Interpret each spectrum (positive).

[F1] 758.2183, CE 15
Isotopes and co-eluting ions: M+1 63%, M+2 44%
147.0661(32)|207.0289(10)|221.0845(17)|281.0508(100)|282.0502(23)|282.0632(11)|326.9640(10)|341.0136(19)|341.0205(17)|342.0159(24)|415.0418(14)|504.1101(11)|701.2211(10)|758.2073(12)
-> Likely siloxane background ion. A better scan would help confirm this. Retention time: 566 s.

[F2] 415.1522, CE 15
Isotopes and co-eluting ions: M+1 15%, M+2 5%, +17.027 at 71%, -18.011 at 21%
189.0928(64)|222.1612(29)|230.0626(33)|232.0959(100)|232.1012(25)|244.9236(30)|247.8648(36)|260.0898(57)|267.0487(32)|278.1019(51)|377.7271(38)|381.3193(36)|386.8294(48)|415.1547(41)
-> No confident match or formula. Retention time: 575 s.

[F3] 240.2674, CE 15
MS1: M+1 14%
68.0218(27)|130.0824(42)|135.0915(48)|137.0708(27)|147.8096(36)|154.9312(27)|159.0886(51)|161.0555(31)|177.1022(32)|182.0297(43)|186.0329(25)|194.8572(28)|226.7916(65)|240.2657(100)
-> Composition C16H34N+; not identified further. May be an in-source fragment. Much of the strong signal is not assigned to this ion. Retention time: 580 s.

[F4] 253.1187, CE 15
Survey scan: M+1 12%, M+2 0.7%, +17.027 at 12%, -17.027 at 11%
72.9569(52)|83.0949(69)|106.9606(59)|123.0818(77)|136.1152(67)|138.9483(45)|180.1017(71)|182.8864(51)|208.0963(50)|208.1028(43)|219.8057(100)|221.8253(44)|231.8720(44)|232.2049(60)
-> Mass differences fit CH3NO to 208.0963. Low-mass fragments fit 123.0818 C8H11O+. Retention time: 594 s.

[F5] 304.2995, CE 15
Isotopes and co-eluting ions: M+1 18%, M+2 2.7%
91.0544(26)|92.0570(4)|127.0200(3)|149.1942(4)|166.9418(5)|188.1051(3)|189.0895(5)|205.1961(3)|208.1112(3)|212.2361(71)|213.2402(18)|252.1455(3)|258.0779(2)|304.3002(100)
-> Benzododecinium, CCCCCCCCCCCC[N+](C)(C)Cc1ccccc1 or a close isomer (C21H38N, [M]+). Class: Benzene and substituted derivatives. A better scan would help confirm this. Retention time: 595 s.
Structure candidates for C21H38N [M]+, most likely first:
Benzododecinium, CCCCCCCCCCCC[N+](C)(C)Cc1ccccc1 (91%)
not listed (9%)
Peaks:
91.0544 C7H7+
205.1961 C15H25+ (loss of C6H13N)
212.2361 C14H30N+ (loss of C7H8)
304.3002 C21H38N+ precursor

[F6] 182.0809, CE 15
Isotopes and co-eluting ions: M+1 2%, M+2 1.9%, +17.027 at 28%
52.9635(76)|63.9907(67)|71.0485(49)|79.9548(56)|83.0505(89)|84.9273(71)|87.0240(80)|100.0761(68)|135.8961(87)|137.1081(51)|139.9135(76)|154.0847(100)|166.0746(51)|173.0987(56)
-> Ion formula probably C9H12NO3+. Much of the strong signal is not assigned to this ion. Retention time: 595 s.

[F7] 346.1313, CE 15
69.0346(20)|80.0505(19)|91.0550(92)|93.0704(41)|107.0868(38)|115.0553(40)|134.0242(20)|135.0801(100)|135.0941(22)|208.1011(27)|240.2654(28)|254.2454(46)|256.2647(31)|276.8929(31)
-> Low-mass fragments fit 107.0868 C8H11+, 93.0704 C7H9+, 80.0505 C5H6N+. The spectrum may be mixed. Retention time: 599 s.

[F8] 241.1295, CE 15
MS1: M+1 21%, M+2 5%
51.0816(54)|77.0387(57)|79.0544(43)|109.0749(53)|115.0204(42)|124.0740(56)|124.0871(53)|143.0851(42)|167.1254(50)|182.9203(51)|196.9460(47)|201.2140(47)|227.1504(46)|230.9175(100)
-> Ion formula probably C10H17N4O3+. A better scan would help confirm this. Much of the strong signal is not assigned to this ion. Retention time: 600 s.

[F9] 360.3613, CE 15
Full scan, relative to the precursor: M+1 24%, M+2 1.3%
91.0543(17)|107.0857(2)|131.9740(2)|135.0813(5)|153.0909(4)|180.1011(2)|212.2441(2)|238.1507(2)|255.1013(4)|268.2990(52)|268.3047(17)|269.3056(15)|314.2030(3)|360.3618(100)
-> [M]+ of C25H46N; a weak lead is Cetalkonium, CCCCCCCCCCCCCCCC[N+](C)(C)Cc1ccccc1 or something close to it. Class: Benzene and substituted derivatives. Retention time: 607 s.
Structure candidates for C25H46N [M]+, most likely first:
Cetalkonium, CCCCCCCCCCCCCCCC[N+](C)(C)Cc1ccccc1 (62%)
not listed (38%)
Peaks:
91.0543 C7H7+
107.0857 C8H11+
268.2990 C18H38N+ (loss of C7H8)
360.3618 C25H46N+ precursor

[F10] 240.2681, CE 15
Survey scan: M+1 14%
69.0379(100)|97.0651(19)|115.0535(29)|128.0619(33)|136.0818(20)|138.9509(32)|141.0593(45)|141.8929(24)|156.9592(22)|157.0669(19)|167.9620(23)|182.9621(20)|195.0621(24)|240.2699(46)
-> Ion formula probably C16H34N+. May be an in-source fragment. Much of the strong signal is not assigned to this ion. Retention time: 609 s.

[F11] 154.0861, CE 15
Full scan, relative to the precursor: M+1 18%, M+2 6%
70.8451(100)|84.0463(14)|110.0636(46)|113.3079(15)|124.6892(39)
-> Ion formula probably C8H12NO2+. A better scan would help confirm this. Much of the strong signal is not assigned to this ion. Retention time: 624 s.

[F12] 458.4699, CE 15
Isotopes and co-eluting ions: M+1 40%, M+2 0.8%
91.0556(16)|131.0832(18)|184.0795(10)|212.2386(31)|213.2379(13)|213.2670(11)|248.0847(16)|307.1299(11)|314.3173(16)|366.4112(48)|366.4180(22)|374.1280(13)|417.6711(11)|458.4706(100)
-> Ion formula probably C32H60N+. Retention time: 636 s.

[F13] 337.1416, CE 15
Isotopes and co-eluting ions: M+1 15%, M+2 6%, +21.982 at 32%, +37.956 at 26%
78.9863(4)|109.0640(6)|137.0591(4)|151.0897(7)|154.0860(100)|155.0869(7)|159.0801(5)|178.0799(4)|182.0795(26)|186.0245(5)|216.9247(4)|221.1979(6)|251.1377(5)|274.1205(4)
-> Ranked ion formulas (unconfirmed): C13H25N2O6S+ 0.09. Retention time: 636 s.

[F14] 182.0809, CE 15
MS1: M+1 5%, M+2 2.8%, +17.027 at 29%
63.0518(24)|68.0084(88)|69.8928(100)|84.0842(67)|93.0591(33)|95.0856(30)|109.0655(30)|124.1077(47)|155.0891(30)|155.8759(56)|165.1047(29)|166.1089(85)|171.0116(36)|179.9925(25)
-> Low-mass fragments fit 95.0856 C7H11+. Retention time: 637 s.

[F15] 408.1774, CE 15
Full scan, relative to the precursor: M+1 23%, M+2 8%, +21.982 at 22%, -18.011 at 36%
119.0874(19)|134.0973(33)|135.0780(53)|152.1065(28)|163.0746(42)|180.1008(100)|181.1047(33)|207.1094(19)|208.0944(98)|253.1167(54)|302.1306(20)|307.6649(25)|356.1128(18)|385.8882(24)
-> Ranked ion formulas (unconfirmed): C20H30N3O2S2+ 0.11. Retention time: 644 s.

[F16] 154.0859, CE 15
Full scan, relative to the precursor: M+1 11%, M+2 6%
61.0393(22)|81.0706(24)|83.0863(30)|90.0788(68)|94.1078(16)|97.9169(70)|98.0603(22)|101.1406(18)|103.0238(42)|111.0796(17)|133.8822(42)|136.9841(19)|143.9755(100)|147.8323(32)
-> Ion formula probably C8H12NO2+. Much of the strong signal is not assigned to this ion. Retention time: 644 s.

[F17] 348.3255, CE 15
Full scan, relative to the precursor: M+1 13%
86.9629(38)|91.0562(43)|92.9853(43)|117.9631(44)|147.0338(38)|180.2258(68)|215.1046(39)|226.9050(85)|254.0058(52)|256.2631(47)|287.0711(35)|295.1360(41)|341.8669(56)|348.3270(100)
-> Ion formula probably C23H42NO+. This spectrum alone may not be enough to confirm it. Much of the strong signal is not assigned to this ion. Retention time: 657 s.

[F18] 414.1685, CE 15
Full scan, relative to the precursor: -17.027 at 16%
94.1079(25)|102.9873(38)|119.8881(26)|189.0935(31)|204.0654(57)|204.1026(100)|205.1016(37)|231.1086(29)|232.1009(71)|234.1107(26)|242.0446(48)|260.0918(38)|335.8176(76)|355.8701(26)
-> Unknown. Retention time: 675 s.

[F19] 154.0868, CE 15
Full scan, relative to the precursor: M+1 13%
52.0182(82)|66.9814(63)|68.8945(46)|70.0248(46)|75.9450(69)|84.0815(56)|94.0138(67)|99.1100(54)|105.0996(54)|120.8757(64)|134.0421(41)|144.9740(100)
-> Ion formula probably C8H12NO2+. A better scan would help confirm this. Much of the strong signal is not assigned to this ion. Retention time: 676 s.

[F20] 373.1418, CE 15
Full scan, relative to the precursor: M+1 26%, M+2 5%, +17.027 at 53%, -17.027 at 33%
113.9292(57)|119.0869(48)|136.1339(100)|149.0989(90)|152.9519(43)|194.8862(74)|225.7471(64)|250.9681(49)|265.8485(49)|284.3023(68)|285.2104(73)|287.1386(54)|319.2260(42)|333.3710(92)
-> Mass differences fit C3H2O3 to 287.1386. Retention time: 677 s.

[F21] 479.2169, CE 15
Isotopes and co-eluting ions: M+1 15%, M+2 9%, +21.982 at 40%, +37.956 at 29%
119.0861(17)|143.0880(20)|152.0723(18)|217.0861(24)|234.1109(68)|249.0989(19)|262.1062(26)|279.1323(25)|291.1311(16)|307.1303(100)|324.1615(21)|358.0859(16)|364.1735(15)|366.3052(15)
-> Ranked ion formulas (unconfirmed): C19H35N4O8S+ 0.22. Retention time: 678 s.

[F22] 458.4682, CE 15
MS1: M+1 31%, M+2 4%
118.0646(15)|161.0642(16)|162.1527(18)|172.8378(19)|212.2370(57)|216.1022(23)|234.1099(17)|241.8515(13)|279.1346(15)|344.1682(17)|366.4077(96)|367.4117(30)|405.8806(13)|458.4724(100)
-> Ion formula probably C32H60N+. Much of the strong signal is not assigned to this ion. Retention time: 684 s.

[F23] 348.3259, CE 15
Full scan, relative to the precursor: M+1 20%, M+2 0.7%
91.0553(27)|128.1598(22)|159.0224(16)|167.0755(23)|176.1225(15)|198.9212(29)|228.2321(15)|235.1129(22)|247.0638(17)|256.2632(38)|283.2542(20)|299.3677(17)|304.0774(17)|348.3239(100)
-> Ion formula probably C23H42NO+. This spectrum alone may not be enough to confirm it. Much of the strong signal is not assigned to this ion. Retention time: 688 s.

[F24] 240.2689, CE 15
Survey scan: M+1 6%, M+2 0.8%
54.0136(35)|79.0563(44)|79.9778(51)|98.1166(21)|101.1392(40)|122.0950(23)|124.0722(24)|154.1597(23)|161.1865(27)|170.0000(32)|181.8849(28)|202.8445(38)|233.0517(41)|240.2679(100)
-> Ion formula probably C16H34N+. May be an in-source fragment. Much of the strong signal is not assigned to this ion. Retention time: 689 s.

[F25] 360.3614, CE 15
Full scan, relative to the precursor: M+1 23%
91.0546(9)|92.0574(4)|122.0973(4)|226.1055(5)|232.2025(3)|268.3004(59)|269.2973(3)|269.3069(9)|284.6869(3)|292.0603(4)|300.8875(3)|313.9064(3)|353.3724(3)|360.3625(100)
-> [M]+ of C25H46N; a weak lead is Cetalkonium, CCCCCCCCCCCCCCCC[N+](C)(C)Cc1ccccc1 or something close to it. Class: Benzene and substituted derivatives. Retention time: 690 s.
Structure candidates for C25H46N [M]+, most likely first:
Cetalkonium, CCCCCCCCCCCCCCCC[N+](C)(C)Cc1ccccc1 (62%)
not listed (38%)
Peaks:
91.0546 C7H7+
122.0973 C8H12N+
232.2025 C16H26N+
268.3004 C18H38N+ (loss of C7H8)
360.3625 C25H46N+ precursor

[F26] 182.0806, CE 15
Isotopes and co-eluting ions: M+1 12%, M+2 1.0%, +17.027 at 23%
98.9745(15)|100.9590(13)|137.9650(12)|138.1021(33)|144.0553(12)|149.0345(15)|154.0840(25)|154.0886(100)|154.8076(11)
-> Ion formula probably C9H12NO3+. A better scan would help confirm this. Retention time: 690 s.

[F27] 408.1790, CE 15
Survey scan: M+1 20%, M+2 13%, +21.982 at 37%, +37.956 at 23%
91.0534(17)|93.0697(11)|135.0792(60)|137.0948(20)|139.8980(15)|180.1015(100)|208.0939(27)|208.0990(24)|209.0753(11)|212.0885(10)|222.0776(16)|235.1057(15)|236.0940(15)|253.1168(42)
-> Ranked ion formulas (unconfirmed): C16H30N3O7S+ 0.09. Retention time: 695 s.

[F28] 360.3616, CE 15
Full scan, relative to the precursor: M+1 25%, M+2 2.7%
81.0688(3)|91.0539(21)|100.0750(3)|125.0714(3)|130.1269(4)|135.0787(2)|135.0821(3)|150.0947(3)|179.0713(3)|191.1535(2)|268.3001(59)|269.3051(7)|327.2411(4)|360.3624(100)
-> [M]+ of C25H46N; a weak lead is Cetalkonium, CCCCCCCCCCCCCCCC[N+](C)(C)Cc1ccccc1 or something close to it. Class: Benzene and substituted derivatives. Retention time: 712 s.
Structure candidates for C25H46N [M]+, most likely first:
Cetalkonium, CCCCCCCCCCCCCCCC[N+](C)(C)Cc1ccccc1 (62%)
not listed (38%)
Peaks:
81.0688 C6H9+
91.0539 C7H7+
268.3001 C18H38N+ (loss of C7H8)
360.3624 C25H46N+ precursor

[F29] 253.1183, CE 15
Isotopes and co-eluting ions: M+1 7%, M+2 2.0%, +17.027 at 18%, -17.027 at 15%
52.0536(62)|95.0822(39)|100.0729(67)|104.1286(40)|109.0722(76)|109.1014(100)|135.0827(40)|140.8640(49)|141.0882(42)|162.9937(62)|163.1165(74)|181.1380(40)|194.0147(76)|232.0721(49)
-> Low-mass fragments fit 109.1014 C8H13+. Retention time: 719 s.

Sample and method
Instrument: Waters SYNAPT G2-S
